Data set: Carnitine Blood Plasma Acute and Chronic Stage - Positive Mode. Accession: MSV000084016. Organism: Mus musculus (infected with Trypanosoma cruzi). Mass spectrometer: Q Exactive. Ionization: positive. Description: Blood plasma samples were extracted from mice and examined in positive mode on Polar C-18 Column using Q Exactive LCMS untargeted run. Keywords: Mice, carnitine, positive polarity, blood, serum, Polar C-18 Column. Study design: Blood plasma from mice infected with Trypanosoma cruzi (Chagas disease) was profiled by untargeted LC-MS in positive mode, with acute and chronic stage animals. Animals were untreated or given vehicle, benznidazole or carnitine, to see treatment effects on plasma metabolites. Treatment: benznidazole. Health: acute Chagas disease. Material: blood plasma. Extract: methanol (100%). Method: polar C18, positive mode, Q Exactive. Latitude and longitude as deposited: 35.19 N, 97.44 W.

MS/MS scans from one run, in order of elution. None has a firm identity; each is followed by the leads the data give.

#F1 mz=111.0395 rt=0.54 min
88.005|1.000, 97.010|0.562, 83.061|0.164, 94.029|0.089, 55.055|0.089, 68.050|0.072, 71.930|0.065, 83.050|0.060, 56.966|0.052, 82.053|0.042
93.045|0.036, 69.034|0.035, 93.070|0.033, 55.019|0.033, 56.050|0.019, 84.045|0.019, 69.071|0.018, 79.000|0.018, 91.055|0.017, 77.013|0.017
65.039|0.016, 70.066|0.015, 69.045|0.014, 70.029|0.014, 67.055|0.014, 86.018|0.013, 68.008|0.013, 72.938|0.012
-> Unassigned.

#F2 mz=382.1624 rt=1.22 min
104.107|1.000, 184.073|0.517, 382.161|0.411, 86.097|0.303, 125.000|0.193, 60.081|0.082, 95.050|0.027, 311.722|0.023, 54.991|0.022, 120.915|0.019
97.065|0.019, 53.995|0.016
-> Formula candidates: C15H29NO8P+ 0.62; C20H25NNaO5+ 0.30. Under C15H29NO8P+: main product ions: 184.073 C5H15NO4P+, 125.000 C2H6O4P+, 104.107 C5H14NO+, 86.097 C5H12N+, 60.081 C3H10N+.

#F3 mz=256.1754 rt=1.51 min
239.149|1.000 <C10H23O6+ loss of NH3>, 89.060|0.973 <C4H9O2+ loss of C6H17NO4>, 133.086|0.484 <C6H13O3+ loss of C4H13NO3>, 84.960|0.179, 232.930|0.175, 57.071|0.165 <C4H9+ loss of C6H17NO6>, 158.928|0.150, 214.922|0.147, 214.217|0.137, 88.076|0.067
176.938|0.063, 71.086|0.063 <C5H11+ loss of C5H15NO6>, 56.966|0.057, 177.112|0.053 <C8H17O4+ loss of C2H9NO2>, 55.935|0.049, 250.939|0.035, 90.948|0.034, 239.124|0.033, 204.938|0.033, 79.937|0.030
102.092|0.030, 166.939|0.029, 79.037|0.028
-> Likely pentaethylene glycol, OCCOCCOCCOCCOCCO or a close isomer (C10H22O6, [M+NH4]+).
Ranked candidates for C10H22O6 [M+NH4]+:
  pentaethylene glycol, OCCOCCOCCOCCOCCO 38%
  something else 62%

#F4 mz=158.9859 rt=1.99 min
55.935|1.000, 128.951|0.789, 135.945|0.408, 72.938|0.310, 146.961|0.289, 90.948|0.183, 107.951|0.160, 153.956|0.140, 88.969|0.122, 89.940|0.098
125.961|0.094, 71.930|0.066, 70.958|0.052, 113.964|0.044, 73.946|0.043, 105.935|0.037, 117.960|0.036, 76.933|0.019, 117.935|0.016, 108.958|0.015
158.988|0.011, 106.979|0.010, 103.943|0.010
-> Reads as inorganic or metal-containing ion.

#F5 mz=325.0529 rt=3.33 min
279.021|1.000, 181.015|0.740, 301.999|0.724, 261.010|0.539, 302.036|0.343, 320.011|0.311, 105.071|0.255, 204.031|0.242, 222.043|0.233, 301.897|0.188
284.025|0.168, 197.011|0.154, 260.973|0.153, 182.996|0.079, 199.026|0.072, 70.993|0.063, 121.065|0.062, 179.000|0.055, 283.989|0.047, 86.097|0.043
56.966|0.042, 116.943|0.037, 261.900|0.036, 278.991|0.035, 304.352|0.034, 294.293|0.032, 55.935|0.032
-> By mass alone: 121.065 C8H9O+, 105.071 C8H9+.

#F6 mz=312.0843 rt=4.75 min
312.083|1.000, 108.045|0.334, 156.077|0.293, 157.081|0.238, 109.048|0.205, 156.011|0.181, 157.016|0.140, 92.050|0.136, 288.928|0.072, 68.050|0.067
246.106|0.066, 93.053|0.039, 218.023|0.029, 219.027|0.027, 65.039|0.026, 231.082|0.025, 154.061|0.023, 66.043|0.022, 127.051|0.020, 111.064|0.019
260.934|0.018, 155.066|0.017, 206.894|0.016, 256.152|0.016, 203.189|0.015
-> [M+H]+ of C12H14N4O4S; best candidate, uncertain: Sulfadimethoxine, COc1cc(NS(=O)(=O)c2ccc(N)cc2)nc(OC)n1. What was isolated is the M+1 isotope of that ion.

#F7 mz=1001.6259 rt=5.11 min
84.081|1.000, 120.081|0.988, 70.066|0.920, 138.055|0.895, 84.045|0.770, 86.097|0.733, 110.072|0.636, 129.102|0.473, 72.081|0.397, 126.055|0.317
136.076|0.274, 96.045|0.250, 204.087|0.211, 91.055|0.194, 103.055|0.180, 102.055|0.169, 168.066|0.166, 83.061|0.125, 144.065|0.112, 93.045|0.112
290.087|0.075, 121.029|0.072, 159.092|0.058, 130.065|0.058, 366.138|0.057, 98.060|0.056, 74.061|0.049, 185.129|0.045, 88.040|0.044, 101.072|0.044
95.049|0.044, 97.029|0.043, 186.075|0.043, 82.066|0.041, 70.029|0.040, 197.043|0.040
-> By mass alone: 159.092 C10H11N2+, 144.065 C6H10NO3+, 138.055 C7H8NO2+, 130.065 C9H8N+, 129.102 C6H13N2O+, 126.055 C6H8NO2+, 120.081 C8H10N+, 110.072 C5H8N3+, 103.055 C8H7+, 102.055 C4H8NO2+, 98.060 C5H8NO+, 96.045 C5H6NO+, 93.045 C5H5N2+, 91.055 C7H7+, 86.097 C5H12N+, 84.081 C5H10N+, 84.045 C4H6NO+, 83.061 C4H7N2+, 72.081 C4H10N+, 70.066 C4H8N+.

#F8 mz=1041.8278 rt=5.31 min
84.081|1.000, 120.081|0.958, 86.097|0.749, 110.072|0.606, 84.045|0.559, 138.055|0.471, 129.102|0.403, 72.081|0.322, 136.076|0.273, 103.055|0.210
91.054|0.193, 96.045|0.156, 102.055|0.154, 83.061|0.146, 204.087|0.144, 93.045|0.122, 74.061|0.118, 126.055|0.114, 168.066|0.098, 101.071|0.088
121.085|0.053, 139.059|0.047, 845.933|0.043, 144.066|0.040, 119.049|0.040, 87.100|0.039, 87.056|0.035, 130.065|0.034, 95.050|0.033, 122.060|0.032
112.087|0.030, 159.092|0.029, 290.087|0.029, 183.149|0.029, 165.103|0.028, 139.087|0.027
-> By mass alone: 126.055 C6H8NO2+, 120.081 C8H10N+, 110.072 C5H8N3+, 103.055 C8H7+, 102.055 C4H8NO2+, 101.071 C4H9N2O+, 96.045 C5H6NO+, 93.045 C5H5N2+, 91.054 C7H7+, 86.097 C5H12N+, 84.081 C5H10N+, 84.045 C4H6NO+, 83.061 C4H7N2+, 74.061 C3H8NO+, 72.081 C4H10N+.
